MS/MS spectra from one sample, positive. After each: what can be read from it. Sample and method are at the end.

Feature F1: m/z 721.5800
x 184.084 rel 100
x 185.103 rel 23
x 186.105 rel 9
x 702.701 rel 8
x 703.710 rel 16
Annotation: C39H82N2O7P+; most likely C39H81N2O7P as [M+H]+. No structure assigned. A better scan would help confirm this. Elutes at 48.2 min.

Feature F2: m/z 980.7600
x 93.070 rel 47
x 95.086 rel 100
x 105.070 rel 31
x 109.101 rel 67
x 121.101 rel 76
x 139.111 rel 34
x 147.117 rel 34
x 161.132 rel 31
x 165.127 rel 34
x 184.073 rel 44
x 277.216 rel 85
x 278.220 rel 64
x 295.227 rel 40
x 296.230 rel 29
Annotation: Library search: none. Formula: undetermined. Fragments with one fitting formula: 147.117 C11H15+, 121.101 C9H13+, 109.101 C8H13+, 105.070 C8H9+, 95.086 C7H11+, 93.070 C7H9+. Elutes at 48.4 min.

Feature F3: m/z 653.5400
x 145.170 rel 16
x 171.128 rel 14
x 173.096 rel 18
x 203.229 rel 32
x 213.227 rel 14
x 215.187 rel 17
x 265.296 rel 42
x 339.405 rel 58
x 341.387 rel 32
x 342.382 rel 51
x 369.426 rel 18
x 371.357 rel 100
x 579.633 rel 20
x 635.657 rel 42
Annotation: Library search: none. Formula: undetermined. Fragments with one fitting formula: 145.170 C8H21N2+. Elutes at 48.5 min.

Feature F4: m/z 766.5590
x 95.086 rel 9 annotation C7H11+
x 99.081 rel 15 annotation C6H11O+
x 117.070 rel 11 annotation C9H9+
x 119.085 rel 12 annotation C9H11+
x 131.086 rel 11 annotation C10H11+
x 151.112 rel 22 annotation C10H15O+
x 184.073 rel 100 annotation C5H15NO4P+
x 185.132 rel 12 annotation C14H17+
x 187.112 rel 12 annotation C13H15O+
x 203.142 rel 10 annotation C14H19O+
x 294.316 rel 15 annotation C20H40N+
x 341.303 rel 10 annotation C21H41O3+
x 375.253 rel 37 annotation C23H35O4+
x 392.292 rel 10
Annotation: Best ion formula, uncertain: C40H81NO10P+. A better scan would help confirm this. Elutes at 48.5 min.

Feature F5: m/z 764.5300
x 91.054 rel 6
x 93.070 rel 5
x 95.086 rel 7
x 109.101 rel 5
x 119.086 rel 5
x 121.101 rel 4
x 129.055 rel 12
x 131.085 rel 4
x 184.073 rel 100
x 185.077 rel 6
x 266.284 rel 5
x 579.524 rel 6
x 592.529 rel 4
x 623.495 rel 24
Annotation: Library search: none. Formula: undetermined. Fragments with one fitting formula: 119.086 C9H11+, 109.101 C8H13+, 95.086 C7H11+, 91.054 C7H7+. Elutes at 48.5 min.

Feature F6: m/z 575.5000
x 93.070 rel 19 annotation C7H9+
x 95.086 rel 100 annotation C7H11+
x 97.101 rel 21 annotation C7H13+
x 107.086 rel 13 annotation C8H11+
x 109.101 rel 63 annotation C8H13+
x 121.101 rel 18 annotation C9H13+
x 123.117 rel 37 annotation C9H15+
x 133.101 rel 15 annotation C10H13+
x 135.117 rel 14 annotation C10H15+
x 137.133 rel 17 annotation C10H17+
x 161.132 rel 10 annotation C12H17+
x 239.237 rel 12 annotation C16H31O+
x 263.237 rel 18 annotation C18H31O+
x 575.503 rel 56 annotation precursor
Annotation: C37H67O4+; most likely C37H68O5 as [M+H-H2O]+. No structure assigned. A better scan would help confirm this. Elutes at 48.7 min.

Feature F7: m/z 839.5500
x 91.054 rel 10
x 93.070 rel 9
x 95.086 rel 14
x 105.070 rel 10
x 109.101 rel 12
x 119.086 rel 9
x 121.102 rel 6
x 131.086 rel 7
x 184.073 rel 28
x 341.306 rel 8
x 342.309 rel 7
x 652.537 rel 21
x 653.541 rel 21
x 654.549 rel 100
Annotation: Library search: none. Formula: undetermined. Fragments with one fitting formula: 131.086 C10H11+, 121.102 C9H13+, 119.086 C9H11+, 109.101 C8H13+, 105.070 C8H9+, 95.086 C7H11+, 93.070 C7H9+, 91.054 C7H7+. Elutes at 48.8 min.

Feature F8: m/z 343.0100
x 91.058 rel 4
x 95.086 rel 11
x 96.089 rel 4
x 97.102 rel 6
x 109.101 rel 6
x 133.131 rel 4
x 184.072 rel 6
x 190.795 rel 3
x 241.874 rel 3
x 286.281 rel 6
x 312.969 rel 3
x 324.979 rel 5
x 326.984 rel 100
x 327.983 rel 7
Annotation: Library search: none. Formula: undetermined. Fragments with one fitting formula: 109.101 C8H13+, 97.102 C7H13+, 95.086 C7H11+. Elutes at 49.5 min.

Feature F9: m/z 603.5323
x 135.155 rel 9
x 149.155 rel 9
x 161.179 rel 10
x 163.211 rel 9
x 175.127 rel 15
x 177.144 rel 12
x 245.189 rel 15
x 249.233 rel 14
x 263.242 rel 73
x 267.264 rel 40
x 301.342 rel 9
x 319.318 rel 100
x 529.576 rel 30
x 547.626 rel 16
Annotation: Best ion formula, uncertain: C39H71O4+. Elutes at 50.5 min.

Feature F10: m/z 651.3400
x 91.054 rel 56 annotation C7H7+
x 93.070 rel 40 annotation C7H9+
x 95.086 rel 100 annotation C7H11+
x 97.101 rel 47 annotation C7H13+
x 105.070 rel 33 annotation C8H9+
x 109.101 rel 76 annotation C8H13+
x 117.070 rel 35 annotation C9H9+
x 119.086 rel 42 annotation C9H11+
x 123.117 rel 36 annotation C9H15+
x 131.086 rel 40 annotation C10H11+
x 145.101 rel 29 annotation C11H13+
x 184.072 rel 25
x 322.013 rel 34
x 341.305 rel 30 annotation C21H41O3+
Annotation: Best ion formula, uncertain: C34H51O12+. The call may need more than this one scan. Elutes at 50.8 min.

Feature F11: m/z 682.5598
x 95.086 rel 1
x 252.269 rel 14 annotation C17H34N+
x 256.264 rel 2
x 264.269 rel 100 annotation C18H34N+
x 266.284 rel 1
x 282.280 rel 13 annotation C18H36NO+
x 504.514 rel 2
Annotation: Probably HexCer 34:1;O2, C40H77NO8, as [M+H-H2O]+. Elutes at 51.9 min.

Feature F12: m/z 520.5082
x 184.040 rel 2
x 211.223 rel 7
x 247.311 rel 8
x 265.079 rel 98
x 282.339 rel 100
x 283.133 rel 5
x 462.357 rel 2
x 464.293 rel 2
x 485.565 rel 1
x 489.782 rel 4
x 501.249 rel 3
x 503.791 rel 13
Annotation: Composition C34H66NO2+; not identified further. A better scan would help confirm this. Much of the strong signal is not assigned to this ion. Elutes at 52.0 min.

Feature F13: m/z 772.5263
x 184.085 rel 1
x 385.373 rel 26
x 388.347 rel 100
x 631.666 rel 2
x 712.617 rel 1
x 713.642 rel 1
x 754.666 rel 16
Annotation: A weak lead: PE 40:7, C45H76NO8P, [M+H-H2O]+. Elutes at 52.0 min.

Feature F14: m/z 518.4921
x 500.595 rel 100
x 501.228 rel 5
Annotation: Composition C34H64NO2+; not identified further. A better scan would help confirm this. Much of the strong signal is not assigned to this ion. Elutes at 52.6 min.

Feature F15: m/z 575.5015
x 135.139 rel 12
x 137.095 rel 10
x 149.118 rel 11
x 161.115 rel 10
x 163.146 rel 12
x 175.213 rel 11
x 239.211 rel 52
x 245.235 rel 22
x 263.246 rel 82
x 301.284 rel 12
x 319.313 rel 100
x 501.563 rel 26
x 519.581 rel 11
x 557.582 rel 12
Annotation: Composition C37H67O4+; not identified further. A better scan would help confirm this. Elutes at 53.3 min.

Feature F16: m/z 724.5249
x 95.086 rel 8 annotation C7H11+
x 97.101 rel 3
x 109.101 rel 5 annotation C8H13+
x 121.101 rel 3
x 123.117 rel 4
x 133.101 rel 3
x 147.117 rel 3
x 184.073 rel 15 annotation C5H15NO4P+
x 185.077 rel 4
x 186.078 rel 4
x 263.237 rel 3
x 290.284 rel 7 annotation C20H36N+
x 337.274 rel 100 annotation C21H37O3+
x 388.261 rel 15
Annotation: A weak lead: PE O-36:5, C41H74NO7P, [M+H]+. Elutes at 53.4 min.

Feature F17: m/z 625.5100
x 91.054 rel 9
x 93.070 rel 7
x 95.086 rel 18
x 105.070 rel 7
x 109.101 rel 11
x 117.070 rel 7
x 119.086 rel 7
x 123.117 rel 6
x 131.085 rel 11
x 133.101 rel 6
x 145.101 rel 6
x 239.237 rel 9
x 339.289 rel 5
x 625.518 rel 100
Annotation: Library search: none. Formula: undetermined. Fragments with one fitting formula: 145.101 C11H13+, 133.101 C10H13+, 131.085 C10H11+, 123.117 C9H15+, 119.086 C9H11+, 117.070 C9H9+, 109.101 C8H13+, 105.070 C8H9+, 95.086 C7H11+, 93.070 C7H9+, 91.054 C7H7+. Often a marker: 91.054 (benzyl or tropylium); isomers are possible. Elutes at 53.4 min.

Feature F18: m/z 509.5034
x 253.264 rel 28 annotation C16H33N2+
x 254.248 rel 100 annotation C16H32NO+
x 271.275 rel 52 annotation C16H35N2O+
x 281.296 rel 30 annotation C18H37N2+
x 282.279 rel 100 annotation C18H36NO+
x 299.306 rel 50 annotation C18H39N2O+
x 491.494 rel 1
x 509.505 rel 5 annotation precursor
Annotation: Likely N-[2-(tetradecanoylamino)ethyl]hexadecanamide, CCCCCCCCCCCCCCCC(=O)NCCNC(=O)CCCCCCCCCCCCC or a close isomer (C32H64N2O2, [M+H]+). Elutes at 53.7 min.
Chance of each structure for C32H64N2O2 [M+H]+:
- N-[2-(tetradecanoylamino)ethyl]hexadecanamide, CCCCCCCCCCCCCCCC(=O)NCCNC(=O)CCCCCCCCCCCCC 0.79
- not listed 0.21

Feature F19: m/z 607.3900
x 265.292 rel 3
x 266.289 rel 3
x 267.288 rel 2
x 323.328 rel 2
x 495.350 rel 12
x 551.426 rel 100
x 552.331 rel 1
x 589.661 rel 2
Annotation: Best ion formula, uncertain: C38H56O4P+. A better scan would help confirm this. Elutes at 53.7 min.

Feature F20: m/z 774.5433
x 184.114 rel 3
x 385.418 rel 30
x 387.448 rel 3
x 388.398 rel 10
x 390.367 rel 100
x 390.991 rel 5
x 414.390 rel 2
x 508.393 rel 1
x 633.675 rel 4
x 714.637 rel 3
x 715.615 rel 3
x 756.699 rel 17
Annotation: Composition C45H77NO7P+; not identified further. A better scan would help confirm this. Much of the strong signal is not assigned to this ion. Elutes at 54.6 min.

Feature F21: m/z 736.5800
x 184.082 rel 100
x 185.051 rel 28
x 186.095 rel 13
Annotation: Best ion formula, uncertain: C40H83NO8P+. A better scan would help confirm this. Elutes at 54.7 min.

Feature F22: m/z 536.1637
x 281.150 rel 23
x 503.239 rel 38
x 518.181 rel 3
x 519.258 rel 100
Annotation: Likely siloxane background ion. A better scan would help confirm this. Elutes at 54.8 min.

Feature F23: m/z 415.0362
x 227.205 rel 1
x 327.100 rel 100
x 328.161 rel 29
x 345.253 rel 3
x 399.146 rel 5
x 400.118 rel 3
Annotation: Likely inorganic or metal-containing ion. A better scan would help confirm this. Elutes at 54.9 min.

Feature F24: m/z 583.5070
x 91.054 rel 30 annotation C7H7+
x 93.070 rel 48 annotation C7H9+
x 95.086 rel 67 annotation C7H11+
x 97.065 rel 41 annotation C6H9O+
x 97.101 rel 25 annotation C7H13+
x 105.070 rel 18 annotation C8H9+
x 107.086 rel 32 annotation C8H11+
x 109.101 rel 30 annotation C8H13+
x 119.086 rel 21 annotation C9H11+
x 121.101 rel 43 annotation C9H13+
x 133.101 rel 18 annotation C10H13+
x 135.117 rel 26 annotation C10H15+
x 279.268 rel 100 annotation C19H35O+
x 583.508 rel 14 annotation precursor
Annotation: Best ion formula, uncertain: C39H67O3+. Elutes at 55.1 min.

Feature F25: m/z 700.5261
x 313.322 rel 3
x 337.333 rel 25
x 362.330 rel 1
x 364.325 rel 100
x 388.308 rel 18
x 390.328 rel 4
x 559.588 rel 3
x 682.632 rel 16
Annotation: Composition C39H75NO7P+; not identified further. Likely class: Glycerophospholipids. A better scan would help confirm this. Elutes at 55.3 min.

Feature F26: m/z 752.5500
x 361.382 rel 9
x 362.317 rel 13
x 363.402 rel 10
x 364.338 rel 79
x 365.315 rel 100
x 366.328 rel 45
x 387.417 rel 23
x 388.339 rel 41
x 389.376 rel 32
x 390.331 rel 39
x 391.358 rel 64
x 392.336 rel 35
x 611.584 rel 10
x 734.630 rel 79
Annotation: Best ion formula, uncertain: C43H77NO7P+. What was isolated is the M+2 isotope of that ion. Elutes at 55.3 min.

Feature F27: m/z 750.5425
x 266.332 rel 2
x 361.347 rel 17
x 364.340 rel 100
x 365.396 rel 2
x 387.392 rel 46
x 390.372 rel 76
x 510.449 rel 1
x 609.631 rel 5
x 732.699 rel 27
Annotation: Composition C43H77NO7P+; not identified further. A better scan would help confirm this. Much of the strong signal is not assigned to this ion. Elutes at 55.4 min.

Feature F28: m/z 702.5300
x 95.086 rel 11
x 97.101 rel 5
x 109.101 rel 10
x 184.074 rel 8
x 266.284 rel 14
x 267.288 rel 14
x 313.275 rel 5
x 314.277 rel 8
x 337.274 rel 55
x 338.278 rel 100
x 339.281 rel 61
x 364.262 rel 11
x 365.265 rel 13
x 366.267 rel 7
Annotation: Best ion formula, uncertain: C39H75NO7P+. What was isolated is the M+2 isotope of that ion. Elutes at 55.5 min.

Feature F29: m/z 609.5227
x 91.054 rel 41 annotation C7H7+
x 93.070 rel 51 annotation C7H9+
x 95.086 rel 100 annotation C7H11+
x 97.065 rel 30 annotation C6H9O+
x 105.070 rel 34 annotation C8H9+
x 107.086 rel 41 annotation C8H11+
x 109.101 rel 63 annotation C8H13+
x 119.086 rel 48 annotation C9H11+
x 121.101 rel 58 annotation C9H13+
x 133.101 rel 40 annotation C10H13+
x 135.117 rel 42 annotation C10H15+
x 147.117 rel 26 annotation C11H15+
x 279.268 rel 75 annotation C19H35O+
x 609.524 rel 64 annotation precursor
Annotation: Best ion formula, uncertain: C41H69O3+. Another ion of the same compound would help confirm this. Elutes at 55.5 min.

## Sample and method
Organism: Mus musculus; MERS coronavirus
Mass spectrometer: LTQ Orbitrap Velos
Preparation in this study: MPLEx chloroform/methanol extraction of lung homogenate; lipid (organic) phase analysed by LC-MS/MS on an LTQ Orbitrap Velos, positive mode, HSS T3 column.
Treatment: icMERS-CoV MA1 infection, 5x10^4 pfu
Strain: C57BL/6J-hDPP4
Method: lipidomics LC-MS/MS positive mode, LTQ Orbitrap Velos, HSS T3
Material: lung
Dose: 5x10^4 pfu
Time: day 2
Dataset: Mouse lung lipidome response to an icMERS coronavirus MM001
